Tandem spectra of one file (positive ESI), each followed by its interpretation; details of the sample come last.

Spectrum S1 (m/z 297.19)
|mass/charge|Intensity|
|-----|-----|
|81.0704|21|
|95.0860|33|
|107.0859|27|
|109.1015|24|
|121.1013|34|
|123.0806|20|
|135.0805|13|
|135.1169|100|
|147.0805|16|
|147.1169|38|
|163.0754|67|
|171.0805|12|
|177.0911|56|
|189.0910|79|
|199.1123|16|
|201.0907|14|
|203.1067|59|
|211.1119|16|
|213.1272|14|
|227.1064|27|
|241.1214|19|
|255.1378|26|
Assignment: Fragments with one fitting formula: 147.1169 C11H15+, 135.1169 C10H15+, 135.0805 C9H11O+, 123.0806 C8H11O+, 121.1013 C9H13+, 109.1015 C8H13+, 107.0859 C8H11+, 95.0860 C7H11+, 81.0704 C6H9+. RT 4.3 min.

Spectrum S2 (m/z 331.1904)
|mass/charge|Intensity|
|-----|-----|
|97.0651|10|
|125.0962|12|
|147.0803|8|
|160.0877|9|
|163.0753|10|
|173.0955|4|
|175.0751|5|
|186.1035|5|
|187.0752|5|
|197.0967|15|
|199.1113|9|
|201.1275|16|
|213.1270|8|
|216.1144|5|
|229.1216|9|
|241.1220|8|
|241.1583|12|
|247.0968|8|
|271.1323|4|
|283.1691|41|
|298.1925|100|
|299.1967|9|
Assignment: Fragments with one fitting formula: 147.0803 C10H11O+, 125.0962 C8H13O+, 97.0651 C6H9O+. RT 4.3 min.

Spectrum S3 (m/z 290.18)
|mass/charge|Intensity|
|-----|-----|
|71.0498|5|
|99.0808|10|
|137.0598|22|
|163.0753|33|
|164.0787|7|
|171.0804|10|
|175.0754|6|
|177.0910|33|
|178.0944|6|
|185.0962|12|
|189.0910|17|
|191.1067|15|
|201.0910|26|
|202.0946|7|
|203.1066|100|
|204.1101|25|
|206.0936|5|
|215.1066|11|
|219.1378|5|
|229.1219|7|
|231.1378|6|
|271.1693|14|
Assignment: Fragments with one fitting formula: 99.0808 C6H11O+. RT 4.4 min.

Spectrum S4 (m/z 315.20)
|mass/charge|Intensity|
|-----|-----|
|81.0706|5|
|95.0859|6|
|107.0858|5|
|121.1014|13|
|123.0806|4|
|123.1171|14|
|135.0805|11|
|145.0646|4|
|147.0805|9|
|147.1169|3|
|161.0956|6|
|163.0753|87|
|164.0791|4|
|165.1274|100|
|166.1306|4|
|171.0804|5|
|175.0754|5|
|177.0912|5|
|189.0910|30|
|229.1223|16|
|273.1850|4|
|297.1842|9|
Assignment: Fragments with one fitting formula: 165.1274 C11H17O+, 123.1171 C9H15+, 121.1014 C9H13+, 95.0859 C7H11+. RT 4.3 min.

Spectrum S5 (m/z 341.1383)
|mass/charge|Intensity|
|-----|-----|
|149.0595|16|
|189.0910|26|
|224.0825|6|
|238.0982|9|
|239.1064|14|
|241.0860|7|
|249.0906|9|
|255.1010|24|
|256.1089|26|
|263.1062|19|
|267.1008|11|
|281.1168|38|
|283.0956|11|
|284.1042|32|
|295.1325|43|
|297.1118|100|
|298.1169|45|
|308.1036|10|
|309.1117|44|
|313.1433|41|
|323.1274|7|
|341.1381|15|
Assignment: No annotation. RT 4.4 min.

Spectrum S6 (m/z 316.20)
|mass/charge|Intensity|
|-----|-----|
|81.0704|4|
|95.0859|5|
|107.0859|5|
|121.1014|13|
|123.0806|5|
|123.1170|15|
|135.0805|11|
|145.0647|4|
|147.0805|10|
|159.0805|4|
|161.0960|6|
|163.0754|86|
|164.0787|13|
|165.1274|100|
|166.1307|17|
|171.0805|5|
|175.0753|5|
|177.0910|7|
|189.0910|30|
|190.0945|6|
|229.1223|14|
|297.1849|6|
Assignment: Fragments with one fitting formula: 165.1274 C11H17O+, 161.0960 C11H13O+, 135.0805 C9H11O+, 123.1170 C9H15+, 123.0806 C8H11O+, 121.1014 C9H13+. RT 4.3 min.

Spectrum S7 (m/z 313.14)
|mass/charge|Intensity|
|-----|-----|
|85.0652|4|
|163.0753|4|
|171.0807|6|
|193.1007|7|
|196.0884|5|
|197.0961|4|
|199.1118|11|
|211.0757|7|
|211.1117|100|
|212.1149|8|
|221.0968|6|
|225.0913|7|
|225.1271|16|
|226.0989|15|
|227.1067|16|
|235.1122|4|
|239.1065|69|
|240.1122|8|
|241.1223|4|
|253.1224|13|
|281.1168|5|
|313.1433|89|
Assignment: Probably not a sample metabolite as such: calcium adduct ion, CaC10H27NO7+. Confidence 0.53. RT 4.3 min.

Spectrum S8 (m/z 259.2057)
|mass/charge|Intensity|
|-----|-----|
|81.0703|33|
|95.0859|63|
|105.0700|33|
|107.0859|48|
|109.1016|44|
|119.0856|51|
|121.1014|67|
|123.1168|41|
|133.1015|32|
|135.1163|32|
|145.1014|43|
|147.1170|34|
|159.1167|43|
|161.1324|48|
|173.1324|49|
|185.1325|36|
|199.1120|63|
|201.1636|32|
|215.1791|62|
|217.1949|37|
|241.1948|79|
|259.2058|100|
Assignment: Fragments with one fitting formula: 173.1324 C13H17+, 161.1324 C12H17+, 159.1167 C12H15+, 147.1170 C11H15+, 145.1014 C11H13+, 133.1015 C10H13+, 123.1168 C9H15+, 121.1014 C9H13+, 119.0856 C9H11+, 109.1016 C8H13+, 107.0859 C8H11+, 105.0700 C8H9+, 95.0859 C7H11+, 81.0703 C6H9+. RT 4.3 min.

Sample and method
Organism: Euphorbiaceae
Acquired on: Q-Exactive Plus
Preparation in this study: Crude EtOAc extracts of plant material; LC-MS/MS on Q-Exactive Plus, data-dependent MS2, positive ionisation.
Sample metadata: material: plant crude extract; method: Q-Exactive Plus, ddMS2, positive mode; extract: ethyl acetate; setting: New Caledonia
Data set: New Caledonian Euphorbiaceae part2
MassIVE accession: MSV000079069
